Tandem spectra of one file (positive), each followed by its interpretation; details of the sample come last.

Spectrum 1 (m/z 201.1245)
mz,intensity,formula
79.0547,2,
81.0704,7,C6H9+
83.0861,3,
93.0702,4,C7H9+
95.0495,3,
95.0859,41,C7H11+
96.0893,3,
97.0652,8,C6H9O+
97.1016,17,C7H13+
99.0444,3,
99.0808,5,C6H11O+
101.0602,2,
102.0917,4,
105.0702,2,
107.0858,3,
111.0807,3,
112.1123,4,
121.0651,2,
122.0965,5,C8H12N+
123.0805,19,
128.1435,2,
137.0963,2,
138.1276,3,
139.0753,6,C8H11O2+
140.1069,86,C8H14NO+
141.1104,9,
155.1065,3,
156.1382,100,
157.1418,5,
158.1174,24,C8H16NO2+
159.1208,2,
165.0911,2,
166.0854,2,
167.0698,3,
183.1375,2,
Assignment: Tentative composition C9H17N2O3+. This spectrum alone may not be enough to confirm it. (p = 0.60). Retention 1.8 min.

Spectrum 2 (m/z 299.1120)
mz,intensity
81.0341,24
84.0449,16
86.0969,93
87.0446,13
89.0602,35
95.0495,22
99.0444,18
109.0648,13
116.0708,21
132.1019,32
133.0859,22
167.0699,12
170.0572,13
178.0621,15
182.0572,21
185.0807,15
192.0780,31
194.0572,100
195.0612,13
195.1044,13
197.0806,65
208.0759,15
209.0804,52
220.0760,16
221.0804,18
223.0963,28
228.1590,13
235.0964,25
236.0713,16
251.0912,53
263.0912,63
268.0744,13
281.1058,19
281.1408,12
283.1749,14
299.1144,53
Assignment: Precursor loses 2 H2O to 263.0912, CH2O2 + H2O to 235.0964, C5H8O4 to 167.0699. By mass alone: 116.0708 C5H10NO2+, 109.0648 C7H9O+, 99.0444 C5H7O2+, 95.0495 C6H7O+, 89.0602 C4H9O2+, 87.0446 C4H7O2+, 86.0969 C5H12N+, 84.0449 C4H6NO+, 81.0341 C5H5O+. Commonly read as 89.0602 (polyethylene glycol unit), 86.0969 (leucine or isoleucine immonium), 84.0449 (glutamate or glutamine fragment), though other structures fit. Retention 1.8 min.

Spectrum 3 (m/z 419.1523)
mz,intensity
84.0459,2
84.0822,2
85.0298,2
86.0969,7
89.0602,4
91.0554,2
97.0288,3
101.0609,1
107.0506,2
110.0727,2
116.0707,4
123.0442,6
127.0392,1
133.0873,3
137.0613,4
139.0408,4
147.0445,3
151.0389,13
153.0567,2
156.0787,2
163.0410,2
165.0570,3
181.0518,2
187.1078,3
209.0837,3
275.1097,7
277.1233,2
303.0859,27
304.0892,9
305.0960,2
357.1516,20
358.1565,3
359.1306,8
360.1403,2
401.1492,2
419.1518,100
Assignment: Precursor loses C2H4O2 to 359.1306. By mass alone: 123.0442 C7H7O2+, 116.0707 C5H10NO2+, 97.0288 C5H5O2+, 89.0602 C4H9O2+, 86.0969 C5H12N+. Commonly read as 86.0969 (leucine or isoleucine immonium), though other structures fit. Retention 1.7 min.

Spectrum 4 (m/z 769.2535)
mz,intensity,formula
123.0442,50,C7H7O2+
124.0490,3,
139.0389,100,C7H7O3+
140.0423,8,
147.0440,12,C9H7O2+
151.0391,3,
153.0546,6,C8H9O3+
163.0410,3,
165.0545,23,C9H9O3+
166.0603,3,
169.0517,3,
170.0592,2,
181.0502,3,
185.0573,2,
185.0808,55,C9H13O4+
186.0843,6,
197.0835,2,
207.0652,7,C11H11O4+
209.0804,4,
263.0948,3,
271.0854,2,
273.0751,3,
281.1064,2,
291.0859,47,C15H15O6+
292.0894,10,
447.3551,2,
Assignment: Tentative composition C35H45O19+. (p = 0.67). Retention 1.8 min.

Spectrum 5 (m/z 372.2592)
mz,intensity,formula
84.0449,10,
84.0821,4,
85.0297,3,
86.0970,23,
87.0446,5,C4H7O2+
89.0602,100,C4H9O2+
90.0644,4,
101.0603,5,C5H9O2+
102.0553,6,
107.0716,3,
116.0708,8,
123.0450,2,
129.0674,2,
129.1024,5,
130.0501,8,
133.0860,83,C6H13O3+
134.0893,7,
145.0874,4,
147.0451,2,
148.0603,15,
177.1120,24,C8H17O4+
178.1179,3,
185.0826,3,
197.1283,12,
221.1418,5,
239.1493,6,C10H23O6+
283.1754,6,C12H27O7+
291.1638,5,
327.1649,4,
327.2009,78,C14H31O8+
328.2044,13,
329.2101,2,
357.2122,7,
Assignment: Tentative composition C16H38NO8+. Likely class: Organooxygen compounds. (p = 0.87). Retention 1.7 min.

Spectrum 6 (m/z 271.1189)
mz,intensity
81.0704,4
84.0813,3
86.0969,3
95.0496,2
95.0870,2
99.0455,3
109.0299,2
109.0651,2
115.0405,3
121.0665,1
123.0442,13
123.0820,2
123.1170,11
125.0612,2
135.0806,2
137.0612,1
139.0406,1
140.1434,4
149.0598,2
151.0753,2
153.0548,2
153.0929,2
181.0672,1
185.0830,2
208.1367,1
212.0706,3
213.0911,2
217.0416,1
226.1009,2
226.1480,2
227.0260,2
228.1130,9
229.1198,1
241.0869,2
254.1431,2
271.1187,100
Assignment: Precursor loses HNCO to 228.1130. Formula candidates: C14H15N4O2+ (score 0.64, explains 66%). The first would be C14H14N4O2 as [M+H]+. If C14H15N4O2+: fragment formulas: 228.1130 C13H14N3O+, 212.0706 C13H10NO2+, 185.0830 C10H9N4+, 151.0753 C9H11O2+, 149.0598 C9H9O2+, 135.0806 C9H11O+, 123.0442 C7H7O2+, 109.0651 C7H9O+, 95.0496 C6H7O+, 84.0813 C5H10N+, 81.0704 C6H9+. Retention 1.7 min.

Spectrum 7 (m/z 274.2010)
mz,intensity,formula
86.0970,33,C5H12N+
93.0711,17,
95.0495,61,C6H7O+
95.0859,56,C7H11+
97.1026,17,
99.0445,53,C5H7O2+
101.0609,18,
109.0648,25,C7H9O+
111.0819,16,
116.0344,50,C4H6NO3+
123.0441,51,C7H7O2+
123.0819,27,
124.0473,30,
139.0387,23,C7H7O3+
140.1068,100,C8H14NO+
144.0822,16,
151.1122,21,
153.0909,93,
155.0723,16,
159.0914,63,
162.0395,32,
169.1218,19,C10H17O2+
184.0780,31,
185.1171,63,C10H17O3+
187.1325,34,C10H19O3+
188.0708,18,
197.1167,29,C11H17O3+
202.0862,69,
211.1325,81,C12H19O3+
214.1433,37,C11H20NO3+
216.1626,20,
228.1624,15,
232.1545,38,C11H22NO4+
241.1101,18,
257.1524,16,
274.2000,54,precursor
Assignment: Tentative composition C14H28NO4+. (p = 0.60). Retention 1.8 min.

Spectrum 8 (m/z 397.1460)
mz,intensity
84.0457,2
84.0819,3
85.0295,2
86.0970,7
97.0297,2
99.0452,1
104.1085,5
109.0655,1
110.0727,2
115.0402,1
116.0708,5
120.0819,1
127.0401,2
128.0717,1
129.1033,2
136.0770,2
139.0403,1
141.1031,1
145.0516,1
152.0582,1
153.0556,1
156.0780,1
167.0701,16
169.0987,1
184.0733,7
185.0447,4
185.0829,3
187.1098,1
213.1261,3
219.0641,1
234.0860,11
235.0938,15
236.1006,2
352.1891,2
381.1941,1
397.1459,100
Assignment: Precursor loses C6H10O5 to 235.0938. By mass alone: 141.1031 C7H13N2O+, 116.0708 C5H10NO2+, 86.0970 C5H12N+. Retention 1.8 min.

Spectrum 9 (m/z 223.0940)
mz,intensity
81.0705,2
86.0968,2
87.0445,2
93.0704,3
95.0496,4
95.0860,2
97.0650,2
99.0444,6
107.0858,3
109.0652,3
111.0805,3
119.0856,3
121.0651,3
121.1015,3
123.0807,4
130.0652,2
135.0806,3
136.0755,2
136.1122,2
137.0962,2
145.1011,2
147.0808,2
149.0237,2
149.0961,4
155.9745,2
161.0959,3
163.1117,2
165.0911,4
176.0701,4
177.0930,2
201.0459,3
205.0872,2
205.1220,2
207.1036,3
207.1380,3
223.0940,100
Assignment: By mass alone: 137.0962 C9H13O+, 130.0652 C9H8N+, 121.1015 C9H13+, 111.0805 C7H11O+, 109.0652 C7H9O+, 107.0858 C8H11+, 99.0444 C5H7O2+, 97.0650 C6H9O+, 95.0860 C7H11+, 95.0496 C6H7O+, 93.0704 C7H9+, 87.0445 C4H7O2+, 86.0968 C5H12N+, 81.0705 C6H9+. Commonly read as 130.0652 (indole methylene), 86.0968 (leucine or isoleucine immonium), though other structures fit. Retention 1.6 min.

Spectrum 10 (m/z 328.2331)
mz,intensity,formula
86.0969,4,
87.0446,12,C4H7O2+
89.0602,94,C4H9O2+
90.0635,6,
116.0708,7,
131.0704,2,
133.0860,73,C6H13O3+
134.0893,6,
151.0961,2,
175.0960,3,
177.1120,26,C8H17O4+
178.1153,3,
187.1441,2,
195.1226,5,C8H19O5+
200.1031,3,
239.1485,5,C10H23O6+
283.1748,100,C12H27O7+
284.1782,16,
328.2342,7,precursor
Assignment: [M+NH4]+ of C14H30O7; best candidate, uncertain: CCOCCOCCOCCOCCOCCOCCO. Likely class: Organooxygen compounds. (p = 0.61). Retention 1.6 min.
Chance of each structure for C14H30O7 [M+NH4]+: CCOCCOCCOCCOCCOCCOCCO (0.61); not listed (0.39)

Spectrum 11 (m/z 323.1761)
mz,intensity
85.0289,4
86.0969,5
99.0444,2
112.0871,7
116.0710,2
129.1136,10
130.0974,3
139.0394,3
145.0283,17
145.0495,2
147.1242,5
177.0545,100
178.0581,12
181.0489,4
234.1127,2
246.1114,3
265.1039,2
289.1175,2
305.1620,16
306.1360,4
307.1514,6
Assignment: By mass alone: 147.1242 C5H15N4O+, 86.0969 C5H12N+. Retention 1.8 min.

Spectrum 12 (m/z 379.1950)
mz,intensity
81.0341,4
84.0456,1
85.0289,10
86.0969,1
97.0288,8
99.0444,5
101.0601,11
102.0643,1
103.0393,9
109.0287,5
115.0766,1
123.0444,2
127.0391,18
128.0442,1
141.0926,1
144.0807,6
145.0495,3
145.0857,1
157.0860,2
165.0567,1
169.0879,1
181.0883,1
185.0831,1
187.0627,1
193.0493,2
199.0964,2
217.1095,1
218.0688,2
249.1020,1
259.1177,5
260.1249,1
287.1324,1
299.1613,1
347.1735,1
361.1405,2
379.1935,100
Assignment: By mass alone: 157.0860 C8H13O3+, 144.0807 C10H10N+, 127.0391 C6H7O3+, 123.0444 C7H7O2+, 109.0287 C6H5O2+, 103.0393 C4H7O3+, 101.0601 C5H9O2+, 99.0444 C5H7O2+, 97.0288 C5H5O2+, 86.0969 C5H12N+, 85.0289 C4H5O2+, 81.0341 C5H5O+. Retention 1.7 min.

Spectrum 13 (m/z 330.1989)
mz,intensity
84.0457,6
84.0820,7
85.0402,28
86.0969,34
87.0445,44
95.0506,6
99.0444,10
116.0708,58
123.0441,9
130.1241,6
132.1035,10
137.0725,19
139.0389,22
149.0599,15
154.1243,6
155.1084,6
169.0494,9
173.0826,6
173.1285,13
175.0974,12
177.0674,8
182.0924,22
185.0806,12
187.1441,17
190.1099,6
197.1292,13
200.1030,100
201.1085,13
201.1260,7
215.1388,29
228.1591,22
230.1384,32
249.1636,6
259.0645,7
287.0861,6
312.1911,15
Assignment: By mass alone: 116.0708 C5H10NO2+, 99.0444 C5H7O2+, 87.0445 C4H7O2+, 86.0969 C5H12N+, 85.0402 C3H5N2O+. Commonly read as 86.0969 (leucine or isoleucine immonium), though other structures fit. Retention 1.8 min.

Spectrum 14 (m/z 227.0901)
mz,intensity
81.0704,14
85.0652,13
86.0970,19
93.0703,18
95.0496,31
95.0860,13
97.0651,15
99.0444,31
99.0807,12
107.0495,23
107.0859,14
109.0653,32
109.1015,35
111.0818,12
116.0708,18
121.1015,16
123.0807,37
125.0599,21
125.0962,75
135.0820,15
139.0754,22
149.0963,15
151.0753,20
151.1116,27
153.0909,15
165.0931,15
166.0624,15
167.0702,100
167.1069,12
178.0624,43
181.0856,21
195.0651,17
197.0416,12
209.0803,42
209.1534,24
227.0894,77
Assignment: Precursor loses H2O to 209.0803, CH4O to 195.0651, CH2O2 to 181.0856, C2H4O2 to 167.0702. By mass alone: 149.0963 C10H13O+, 125.0599 C7H9O2+, 121.1015 C9H13+, 116.0708 C5H10NO2+, 109.1015 C8H13+, 109.0653 C7H9O+, 107.0859 C8H11+, 107.0495 C7H7O+, 99.0807 C6H11O+, 99.0444 C5H7O2+, 97.0651 C6H9O+, 95.0860 C7H11+, 95.0496 C6H7O+, 93.0703 C7H9+, 85.0652 C5H9O+, 81.0704 C6H9+. Retention 1.6 min.

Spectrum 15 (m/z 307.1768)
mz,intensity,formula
85.0289,8,C4H5O2+
86.0969,4,
97.0287,3,
99.0444,5,C5H7O2+
103.0393,11,C4H7O3+
114.1027,20,C5H12N3+
115.0869,3,
116.0708,3,
127.0390,13,C6H7O3+
129.1023,2,
131.1291,8,C5H15N4+
145.0283,14,C9H5O2+
145.0491,4,
177.0545,100,C10H9O3+
178.0579,13,
247.1440,4,
248.1267,4,
290.1493,10,C15H20N3O3+
307.1764,67,precursor
Assignment: Ion C15H23N4O3+, likely [M+H]+ of C15H22N4O3; structure open. Likely class: Cinnamic acids and derivatives. (p = 0.95). Retention 1.7 min.
Chance of each structure for C15H22N4O3 [M+H]+: Feruloyl agmatine, COc1cc(C=CC(=O)NCCCCNC(=N)N)ccc1O (0.30); not listed (0.70)

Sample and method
Source given for the study: environmental samples
Mass spectrometer: Q-Exactive
Preparation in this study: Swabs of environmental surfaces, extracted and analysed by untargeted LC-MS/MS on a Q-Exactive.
Material: environmental swab
Setting: human habitat
Study: MS Human Habitat Group 2
Repository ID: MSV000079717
